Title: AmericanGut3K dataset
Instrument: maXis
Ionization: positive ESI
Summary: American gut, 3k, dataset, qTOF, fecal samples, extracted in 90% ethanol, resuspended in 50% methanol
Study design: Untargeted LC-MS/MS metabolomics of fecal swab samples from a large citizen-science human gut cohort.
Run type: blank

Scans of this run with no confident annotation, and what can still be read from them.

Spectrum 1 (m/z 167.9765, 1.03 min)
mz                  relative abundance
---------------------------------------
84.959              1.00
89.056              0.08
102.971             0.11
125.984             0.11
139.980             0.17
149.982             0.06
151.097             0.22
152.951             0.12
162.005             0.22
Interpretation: Reads as inorganic or metal-containing ion. Confidence 0.80.

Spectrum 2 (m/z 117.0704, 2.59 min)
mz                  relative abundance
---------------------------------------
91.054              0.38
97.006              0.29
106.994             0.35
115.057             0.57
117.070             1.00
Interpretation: Best ion formula, uncertain: C9H9+. This scan alone may not settle the call.

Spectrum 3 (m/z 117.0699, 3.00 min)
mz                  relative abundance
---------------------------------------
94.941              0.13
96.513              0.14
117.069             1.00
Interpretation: Best ion formula, uncertain: C9H9+. This scan alone may not settle the call.

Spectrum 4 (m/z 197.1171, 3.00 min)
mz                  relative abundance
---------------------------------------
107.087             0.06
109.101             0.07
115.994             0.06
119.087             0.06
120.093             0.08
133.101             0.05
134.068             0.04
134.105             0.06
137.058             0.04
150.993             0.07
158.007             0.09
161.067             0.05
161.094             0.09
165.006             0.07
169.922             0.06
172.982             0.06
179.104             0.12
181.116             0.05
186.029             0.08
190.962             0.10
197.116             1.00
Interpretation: Ion C11H17O3+, likely [M+H]+ of C11H16O3; structure open.

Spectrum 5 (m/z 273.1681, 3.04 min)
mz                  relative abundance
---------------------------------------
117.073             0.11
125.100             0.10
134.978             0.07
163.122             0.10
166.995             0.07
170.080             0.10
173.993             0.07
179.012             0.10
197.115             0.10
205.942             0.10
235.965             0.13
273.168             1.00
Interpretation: Best ion formula, uncertain: C12H26NaO5+. This scan alone may not settle the call.

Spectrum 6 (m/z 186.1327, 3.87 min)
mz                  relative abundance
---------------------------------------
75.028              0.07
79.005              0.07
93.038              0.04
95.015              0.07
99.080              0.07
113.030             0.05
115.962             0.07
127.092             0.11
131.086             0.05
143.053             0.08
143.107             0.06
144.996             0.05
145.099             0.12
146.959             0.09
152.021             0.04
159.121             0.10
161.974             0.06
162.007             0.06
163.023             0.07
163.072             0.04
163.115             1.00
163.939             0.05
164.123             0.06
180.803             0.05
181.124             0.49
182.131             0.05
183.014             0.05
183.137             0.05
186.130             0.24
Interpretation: Precursor loses HCN to 159.121. Formula: undetermined. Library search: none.

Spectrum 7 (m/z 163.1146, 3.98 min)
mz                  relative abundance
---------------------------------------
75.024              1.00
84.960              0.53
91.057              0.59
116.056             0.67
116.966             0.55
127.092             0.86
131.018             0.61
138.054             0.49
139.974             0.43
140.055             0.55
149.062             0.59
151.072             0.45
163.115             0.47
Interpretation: Best ion formula, uncertain: C8H19OS+. This scan alone may not settle the call. Some main peaks are unassigned, so the spectrum may be mixed.

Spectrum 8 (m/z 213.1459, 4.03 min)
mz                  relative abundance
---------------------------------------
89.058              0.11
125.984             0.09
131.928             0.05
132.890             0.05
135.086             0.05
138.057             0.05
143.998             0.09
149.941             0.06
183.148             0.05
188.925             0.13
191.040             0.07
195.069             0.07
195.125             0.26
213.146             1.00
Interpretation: Composition C10H22NaO3+; not identified further. Another ion of the same compound would help confirm this.

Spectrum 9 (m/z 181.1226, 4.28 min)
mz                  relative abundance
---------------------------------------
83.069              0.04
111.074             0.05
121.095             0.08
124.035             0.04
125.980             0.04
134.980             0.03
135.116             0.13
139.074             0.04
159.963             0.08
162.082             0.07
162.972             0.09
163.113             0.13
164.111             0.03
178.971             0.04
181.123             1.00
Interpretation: Ion C11H17O2+, likely [M+H]+ of C11H16O2; structure open.

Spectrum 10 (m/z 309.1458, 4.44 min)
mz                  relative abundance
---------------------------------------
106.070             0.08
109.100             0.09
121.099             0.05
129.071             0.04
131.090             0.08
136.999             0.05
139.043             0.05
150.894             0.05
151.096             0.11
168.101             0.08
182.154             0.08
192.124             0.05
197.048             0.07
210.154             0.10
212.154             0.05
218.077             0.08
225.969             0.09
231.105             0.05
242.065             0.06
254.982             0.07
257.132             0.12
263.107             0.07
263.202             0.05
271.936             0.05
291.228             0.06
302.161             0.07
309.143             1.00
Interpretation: Best ion formula, uncertain: C18H22NaO3+. Another ion of the same compound would help confirm this.

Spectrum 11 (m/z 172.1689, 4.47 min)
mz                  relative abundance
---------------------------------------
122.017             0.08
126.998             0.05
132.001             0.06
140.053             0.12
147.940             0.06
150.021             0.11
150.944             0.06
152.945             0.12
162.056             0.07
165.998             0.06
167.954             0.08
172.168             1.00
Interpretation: Best ion formula, uncertain: C10H22NO+. This scan alone may not settle the call.

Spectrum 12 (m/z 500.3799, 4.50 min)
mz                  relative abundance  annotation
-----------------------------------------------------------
81.018              0.12                CH5O4+
115.073             0.06
117.090             0.53                C6H13O2+
133.993             0.10
154.016             0.09
173.101             0.09
175.131             0.49
176.136             0.09
180.925             0.09
183.124             0.08
223.131             0.06                C13H19O3+
223.971             0.07
231.156             0.09
233.173             0.34                C12H25O4+
234.170             0.06                C11H24NO4+
251.179             0.08                C19H23+
257.169             0.09
291.218             0.19
292.223             0.09
292.920             0.09
372.914             0.09
376.133             0.07
378.177             0.07
380.418             0.07
417.035             0.11
427.470             0.09
438.204             0.07
451.356             0.09
456.334             0.07
461.050             0.14
465.338             0.11                C24H49O8+
475.242             0.07
483.350             1.00                C24H51O9+
484.354             0.50
485.355             0.26
500.381             0.45                C24H54NO9+ precursor
Interpretation: [M+NH4]+ of C24H50O9; best candidate, uncertain: PPG (8), CC(O)COC(C)COC(C)COC(C)COC(C)COC(C)COC(C)COC(C)CO. Likely class: Organooxygen compounds. Confidence 0.51.
Possible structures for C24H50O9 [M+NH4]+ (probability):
  51% PPG (8), CC(O)COC(C)COC(C)COC(C)COC(C)COC(C)COC(C)COC(C)CO
  49% none of these

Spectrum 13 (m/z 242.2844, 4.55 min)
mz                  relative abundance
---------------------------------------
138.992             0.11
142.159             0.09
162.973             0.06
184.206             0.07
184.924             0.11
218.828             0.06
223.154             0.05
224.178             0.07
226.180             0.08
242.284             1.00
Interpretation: Composition C16H36N+; not identified further.

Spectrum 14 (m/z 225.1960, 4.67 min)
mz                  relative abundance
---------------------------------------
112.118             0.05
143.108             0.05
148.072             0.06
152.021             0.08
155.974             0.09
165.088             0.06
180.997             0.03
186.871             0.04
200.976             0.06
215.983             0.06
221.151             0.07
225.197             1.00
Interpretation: Best ion formula, uncertain: C13H25N2O+. This scan alone may not settle the call.

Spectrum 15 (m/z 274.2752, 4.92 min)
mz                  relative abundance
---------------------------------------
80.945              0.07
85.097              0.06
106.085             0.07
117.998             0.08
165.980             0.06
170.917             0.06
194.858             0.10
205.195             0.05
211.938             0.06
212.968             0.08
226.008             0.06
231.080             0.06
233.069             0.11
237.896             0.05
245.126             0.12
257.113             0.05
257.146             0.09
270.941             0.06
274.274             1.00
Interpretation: Best ion formula, uncertain: C16H36NO2+. This scan alone may not settle the call.
